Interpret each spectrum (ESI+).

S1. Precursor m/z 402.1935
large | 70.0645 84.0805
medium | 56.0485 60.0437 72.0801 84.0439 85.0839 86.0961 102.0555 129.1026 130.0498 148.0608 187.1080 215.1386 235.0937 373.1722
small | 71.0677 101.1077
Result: Small ions: 148.0608 C5H10NO4+, 130.0498 C5H8NO3+, 129.1026 C6H13N2O+, 102.0555 C4H8NO2+, 86.0961 C5H12N+, 84.0805 C5H10N+, 84.0439 C4H6NO+, 70.0645 C4H8N+. Formula: undetermined. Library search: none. Retention 5.9 min.

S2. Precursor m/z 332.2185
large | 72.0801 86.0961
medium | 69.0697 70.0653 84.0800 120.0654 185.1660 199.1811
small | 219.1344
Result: Likely formula C15H29N3O5 ([M+H]+, ion C15H30N3O5+). Class: Polypeptides. Retention 6.0 min.
Fragment ions: 219.1344: C9H19N2O4+; 199.1811: C11H23N2O+; 185.1660: C10H21N2O+; 120.0654: C4H10NO3+; 86.0961: C5H12N+; 84.0800: C5H10N+; 72.0801: C4H10N+; 70.0653: C4H8N+; 69.0697: C5H9+
Ranked candidates for C15H29N3O5 [M+H]+: Ile-Ile-Ser, CCC(C)C(N)C(=O)NC(C(=O)NC(CO)C(=O)O)C(C)CC: 0.09; Ile-Leu-Ser, CCC(C)C(N)C(=O)NC(CC(C)C)C(=O)NC(CO)C(=O)O: 0.08; Leu-Ile-Ser, CCC(C)C(NC(=O)C(N)CC(C)C)C(=O)NC(CO)C(=O)O: 0.07; Leu-Leu-Ser, CC(C)CC(N)C(=O)NC(CC(C)C)C(=O)NC(CO)C(=O)O: 0.05; none of these: 0.71

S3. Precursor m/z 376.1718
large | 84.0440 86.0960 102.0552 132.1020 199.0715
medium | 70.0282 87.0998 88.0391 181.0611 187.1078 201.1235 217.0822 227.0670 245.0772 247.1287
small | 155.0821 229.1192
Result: [M+H]+ of C15H25N3O8; a weak lead is Glu-Asp-Ile, CCC(C)C(NC(=O)C(CC(=O)O)NC(=O)C(N)CCC(=O)O)C(=O)O or something close to it. Class: Polypeptides. Retention 6.0 min.
Fragment ions: 247.1287: C10H19N2O5+; 245.0772: C9H13N2O6+; 229.1192: C10H17N2O4+; 227.0670: C9H11N2O5+; 217.0822: C8H13N2O5+; 201.1235: C9H17N2O3+; 199.0715: C8H11N2O4+; 187.1078: C8H15N2O3+; 181.0611: C8H9N2O3+; 155.0821: C7H11N2O2+; 132.1020: C6H14NO2+; 102.0552: C4H8NO2+; 88.0391: C3H6NO2+; 86.0960: C5H12N+; 84.0440: C4H6NO+; 70.0282: C3H4NO+
Ranked candidates for C15H25N3O8 [M+H]+: Glu-Asp-Ile, CCC(C)C(NC(=O)C(CC(=O)O)NC(=O)C(N)CCC(=O)O)C(=O)O: 0.28; Glu-Asp-Leu, CC(C)CC(NC(=O)C(CC(=O)O)NC(=O)C(N)CCC(=O)O)C(=O)O: 0.05; none of these: 0.67

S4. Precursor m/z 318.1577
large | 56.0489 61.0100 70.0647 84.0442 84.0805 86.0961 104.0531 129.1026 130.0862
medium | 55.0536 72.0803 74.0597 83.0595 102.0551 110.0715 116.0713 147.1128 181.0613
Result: Small ions: 147.1128 C6H15N2O2+, 130.0862 C6H12NO2+, 129.1026 C6H13N2O+, 116.0713 C5H10NO2+, 110.0715 C5H8N3+, 102.0551 C4H8NO2+, 86.0961 C5H12N+, 84.0805 C5H10N+, 84.0442 C4H6NO+, 74.0597 C3H8NO+, 72.0803 C4H10N+, 70.0647 C4H8N+, 56.0489 C3H6N+, 55.0536 C4H7+. Formula: undetermined. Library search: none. Retention 6.1 min.

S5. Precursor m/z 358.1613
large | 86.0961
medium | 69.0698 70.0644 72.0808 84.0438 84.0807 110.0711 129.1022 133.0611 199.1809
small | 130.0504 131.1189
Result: Ion formula probably C15H24N3O7+. This ion alone may not settle the call. Retention 6.1 min.
Fragment ions: 133.0611: C4H9N2O3+; 131.1189: C6H15N2O+; 130.0504: C5H8NO3+; 129.1022: C6H13N2O+; 110.0711: C5H8N3+; 86.0961: C5H12N+; 84.0807: C5H10N+; 84.0438: C4H6NO+; 72.0808: C4H10N+; 70.0644: C4H8N+; 69.0698: C5H9+

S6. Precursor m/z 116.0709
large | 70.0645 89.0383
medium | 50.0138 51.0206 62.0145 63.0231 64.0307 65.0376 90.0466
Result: Ion formula C5H10NO2+; adduct and structure open. Possibly formed in the source. Retention 6.0 min.

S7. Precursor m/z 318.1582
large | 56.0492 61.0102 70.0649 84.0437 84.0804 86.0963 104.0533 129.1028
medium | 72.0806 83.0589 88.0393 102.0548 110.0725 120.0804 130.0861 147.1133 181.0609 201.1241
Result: Small ions: 147.1133 C6H15N2O2+, 130.0861 C6H12NO2+, 129.1028 C6H13N2O+, 120.0804 C8H10N+, 102.0548 C4H8NO2+, 88.0393 C3H6NO2+, 86.0963 C5H12N+, 84.0804 C5H10N+, 72.0806 C4H10N+, 70.0649 C4H8N+, 56.0492 C3H6N+. Formula: undetermined. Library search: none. Retention 6.0 min.

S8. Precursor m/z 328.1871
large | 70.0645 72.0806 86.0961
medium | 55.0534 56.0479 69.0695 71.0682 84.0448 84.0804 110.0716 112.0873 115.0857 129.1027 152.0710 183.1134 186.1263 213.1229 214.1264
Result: Likely formula C15H25N3O5 ([M+H]+, ion C15H26N3O5+). Retention 6.1 min.
Fragment ions: 213.1229: C10H17N2O3+; 183.1134: C9H15N2O2+; 152.0710: C8H10NO2+; 129.1027: C6H13N2O+; 112.0873: C5H10N3+; 110.0716: C5H8N3+; 86.0961: C5H12N+; 84.0804: C5H10N+; 84.0448: C4H6NO+; 72.0806: C4H10N+; 70.0645: C4H8N+; 69.0695: C5H9+; 55.0534: C4H7+

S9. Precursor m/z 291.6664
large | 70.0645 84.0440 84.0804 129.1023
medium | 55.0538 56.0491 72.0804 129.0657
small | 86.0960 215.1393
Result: Small ions: 84.0804 C5H10N+, 84.0440 C4H6NO+, 72.0804 C4H10N+, 70.0645 C4H8N+, 56.0491 C3H6N+, 55.0538 C4H7+. Formula: undetermined. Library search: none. Retention 6.1 min.

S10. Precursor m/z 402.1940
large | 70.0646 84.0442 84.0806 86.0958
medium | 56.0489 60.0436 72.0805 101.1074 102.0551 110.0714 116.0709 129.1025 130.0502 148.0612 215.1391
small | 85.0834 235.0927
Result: Small ions: 130.0502 C5H8NO3+, 129.1025 C6H13N2O+, 116.0709 C5H10NO2+, 110.0714 C5H8N3+, 102.0551 C4H8NO2+, 101.1074 C5H13N2+, 86.0958 C5H12N+, 84.0806 C5H10N+, 84.0442 C4H6NO+, 72.0805 C4H10N+, 70.0646 C4H8N+, 56.0489 C3H6N+. Formula: undetermined. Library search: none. Retention 5.9 min.

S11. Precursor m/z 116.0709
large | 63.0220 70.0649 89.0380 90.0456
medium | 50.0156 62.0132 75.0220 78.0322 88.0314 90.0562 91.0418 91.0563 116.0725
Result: Likely formula C5H9NO2 ([M+H]+, ion C5H10NO2+). This scan alone may not settle the call. Retention 6.0 min.
Fragment ions: 70.0649: C4H8N+ loss of CH2O2; 63.0220: C5H3+ loss of 2 H2O + NH3
Ranked candidates for C5H9NO2 [M+H]+: Proline, O=C(O)C1CCCN1: 0.47; 2-amino-3-methylbut-3-enoic acid, C=C(C)C(N)C(=O)O: 0.05; Allylglycine, C=CCC(N)C(=O)O: 0.03; none of these: 0.45

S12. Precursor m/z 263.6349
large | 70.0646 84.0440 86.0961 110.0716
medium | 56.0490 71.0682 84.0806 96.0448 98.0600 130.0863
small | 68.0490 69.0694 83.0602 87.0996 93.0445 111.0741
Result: Small ions: 56.0490 C3H6N+. Formula: undetermined. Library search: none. Retention 6.1 min.

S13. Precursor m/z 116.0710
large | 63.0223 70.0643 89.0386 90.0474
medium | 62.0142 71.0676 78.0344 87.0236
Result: Likely formula C5H9NO2 ([M+H]+, ion C5H10NO2+). This scan alone may not settle the call. Retention 6.1 min.
Fragment ions: 70.0643: C4H8N+ loss of CH2O2; 63.0223: C5H3+ loss of 2 H2O + NH3
Ranked candidates for C5H9NO2 [M+H]+: Proline, O=C(O)C1CCCN1: 0.47; 2-amino-3-methylbut-3-enoic acid, C=C(C)C(N)C(=O)O: 0.05; Allylglycine, C=CCC(N)C(=O)O: 0.03; none of these: 0.45

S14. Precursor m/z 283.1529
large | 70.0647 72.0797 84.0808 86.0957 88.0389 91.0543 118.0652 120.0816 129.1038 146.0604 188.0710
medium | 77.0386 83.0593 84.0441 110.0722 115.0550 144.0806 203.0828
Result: Small ions: 144.0806 C10H10N+, 118.0652 C8H8N+, 91.0543 C7H7+, 88.0389 C3H6NO2+, 84.0808 C5H10N+, 84.0441 C4H6NO+, 77.0386 C6H5+, 70.0647 C4H8N+. Formula: undetermined. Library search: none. Retention 6.1 min.

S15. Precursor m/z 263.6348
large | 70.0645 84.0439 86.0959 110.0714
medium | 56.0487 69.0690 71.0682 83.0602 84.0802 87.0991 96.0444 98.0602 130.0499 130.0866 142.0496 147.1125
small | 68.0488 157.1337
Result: Formula: undetermined. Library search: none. Retention 6.1 min.

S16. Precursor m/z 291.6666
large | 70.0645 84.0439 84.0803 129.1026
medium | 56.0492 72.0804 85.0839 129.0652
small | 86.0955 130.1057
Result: Small ions: 84.0803 C5H10N+, 84.0439 C4H6NO+, 72.0804 C4H10N+, 56.0492 C3H6N+. Formula: undetermined. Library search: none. Retention 6.1 min.

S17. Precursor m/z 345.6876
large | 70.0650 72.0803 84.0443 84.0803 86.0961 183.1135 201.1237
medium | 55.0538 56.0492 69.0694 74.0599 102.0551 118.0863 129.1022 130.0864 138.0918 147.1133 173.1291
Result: Small ions: 138.0918 C8H12NO+, 130.0864 C6H12NO2+, 129.1022 C6H13N2O+, 118.0863 C5H12NO2+, 102.0551 C4H8NO2+, 86.0961 C5H12N+, 84.0803 C5H10N+, 84.0443 C4H6NO+, 74.0599 C3H8NO+, 72.0803 C4H10N+, 70.0650 C4H8N+, 69.0694 C5H9+, 56.0492 C3H6N+, 55.0538 C4H7+. Formula: undetermined. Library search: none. Retention 6.0 min.

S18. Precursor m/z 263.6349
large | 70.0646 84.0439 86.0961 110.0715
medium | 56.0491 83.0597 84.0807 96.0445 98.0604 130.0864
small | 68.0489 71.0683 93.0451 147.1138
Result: Small ions: 56.0491 C3H6N+. Formula: undetermined. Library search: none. Retention 6.1 min.

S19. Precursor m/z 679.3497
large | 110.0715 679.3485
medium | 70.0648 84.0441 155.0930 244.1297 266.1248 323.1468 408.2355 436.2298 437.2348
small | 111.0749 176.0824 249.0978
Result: Small ions: 155.0930 C6H11N4O+, 110.0715 C5H8N3+, 84.0441 C4H6NO+, 70.0648 C4H8N+. Formula candidates: C32H51N6O8S+, score 0.18. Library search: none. Retention 6.1 min.

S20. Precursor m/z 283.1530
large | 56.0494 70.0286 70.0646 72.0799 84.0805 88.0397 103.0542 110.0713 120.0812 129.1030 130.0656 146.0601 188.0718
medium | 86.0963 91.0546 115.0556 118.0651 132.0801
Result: Small ions: 130.0656 C9H8N+, 129.1030 C6H13N2O+, 120.0812 C8H10N+, 118.0651 C8H8N+, 110.0713 C5H8N3+, 103.0542 C8H7+, 91.0546 C7H7+, 88.0397 C3H6NO2+, 86.0963 C5H12N+, 84.0805 C5H10N+, 70.0646 C4H8N+, 70.0286 C3H4NO+, 56.0494 C3H6N+. Formula: undetermined. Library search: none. Retention 6.1 min.

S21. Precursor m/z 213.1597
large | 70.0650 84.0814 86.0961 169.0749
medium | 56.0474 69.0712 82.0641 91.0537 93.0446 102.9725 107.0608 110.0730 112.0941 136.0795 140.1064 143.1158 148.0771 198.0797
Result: Ion formula probably C11H21N2O2+. Retention 5.9 min.
Fragment ions: 140.1064: C8H14NO+ loss of C3H7NO; 107.0608: C6H7N2+; 93.0446: C5H5N2+; 91.0537: C7H7+; 86.0961: C5H12N+; 84.0814: C5H10N+; 70.0650: C4H8N+

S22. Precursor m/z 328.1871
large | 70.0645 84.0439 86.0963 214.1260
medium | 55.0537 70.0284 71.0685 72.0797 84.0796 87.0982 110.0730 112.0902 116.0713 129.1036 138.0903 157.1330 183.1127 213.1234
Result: Likely formula C15H25N3O5 ([M+H]+, ion C15H26N3O5+). Retention 6.1 min.
Fragment ions: 213.1234: C10H17N2O3+; 183.1127: C9H15N2O2+; 157.1330: C8H17N2O+; 116.0713: C5H10NO2+; 86.0963: C5H12N+; 84.0439: C4H6NO+; 70.0645: C4H8N+; 70.0284: C3H4NO+; 55.0537: C4H7+

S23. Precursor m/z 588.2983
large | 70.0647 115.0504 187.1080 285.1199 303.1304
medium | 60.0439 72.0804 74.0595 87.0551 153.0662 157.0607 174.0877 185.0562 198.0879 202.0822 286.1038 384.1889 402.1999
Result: Ion formula probably C24H42N7O10+. Retention 6.1 min.
Fragment ions: 384.1889: C16H26N5O6+; 303.1304: C11H19N4O6+; 285.1199: C11H17N4O5+; 202.0822: C7H12N3O4+; 198.0879: C8H12N3O3+; 187.1080: C8H15N2O3+; 174.0877: C6H12N3O3+; 157.0607: C6H9N2O3+; 153.0662: C7H9N2O2+; 115.0504: C4H7N2O2+; 87.0551: C3H7N2O+; 74.0595: C3H8NO+; 72.0804: C4H10N+; 70.0647: C4H8N+; 60.0439: C2H6NO+

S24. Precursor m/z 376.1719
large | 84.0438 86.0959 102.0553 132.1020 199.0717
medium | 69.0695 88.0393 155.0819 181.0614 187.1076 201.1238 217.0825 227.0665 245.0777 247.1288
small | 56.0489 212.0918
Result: [M+H]+ of C15H25N3O8; a weak lead is Glu-Asp-Ile, CCC(C)C(NC(=O)C(CC(=O)O)NC(=O)C(N)CCC(=O)O)C(=O)O or something close to it. Class: Polypeptides. Retention 6.0 min.
Fragment ions: 247.1288: C10H19N2O5+; 245.0777: C9H13N2O6+; 227.0665: C9H11N2O5+; 217.0825: C8H13N2O5+; 212.0918: C10H14NO4+; 201.1238: C9H17N2O3+; 199.0717: C8H11N2O4+; 187.1076: C8H15N2O3+; 181.0614: C8H9N2O3+; 155.0819: C7H11N2O2+; 132.1020: C6H14NO2+; 102.0553: C4H8NO2+; 88.0393: C3H6NO2+; 86.0959: C5H12N+; 84.0438: C4H6NO+; 69.0695: C5H9+; 56.0489: C3H6N+
Ranked candidates for C15H25N3O8 [M+H]+: Glu-Asp-Ile, CCC(C)C(NC(=O)C(CC(=O)O)NC(=O)C(N)CCC(=O)O)C(=O)O: 0.28; Glu-Asp-Leu, CC(C)CC(NC(=O)C(CC(=O)O)NC(=O)C(N)CCC(=O)O)C(=O)O: 0.05; none of these: 0.67

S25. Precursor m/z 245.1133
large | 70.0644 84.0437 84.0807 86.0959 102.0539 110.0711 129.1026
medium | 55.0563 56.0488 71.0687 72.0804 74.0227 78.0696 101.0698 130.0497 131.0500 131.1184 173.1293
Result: Likely formula C10H16N2O5 ([M+H]+, ion C10H17N2O5+). Retention 5.9 min.
Fragment ions: 173.1293: C8H17N2O2+ loss of C2O3; 131.1184: C6H15N2O+; 131.0500: C9H7O+; 130.0497: C5H8NO3+; 129.1026: C6H13N2O+; 86.0959: C5H12N+; 84.0807: C5H10N+; 84.0437: C4H6NO+; 74.0227: C2H4NO2+; 72.0804: C4H10N+; 70.0644: C4H8N+; 56.0488: C3H6N+

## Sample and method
Species: Pseudomonas aeruginosa
Acquired on: timsTOF Pro
Run details: material: bacterial cell pellet; extract: methanol; strain: isolate ESP046; time: grown to OD600 about 2; medium: LB medium; method: reversed-phase C18 LC-MS, ESI positive, timsTOF Pro
Study: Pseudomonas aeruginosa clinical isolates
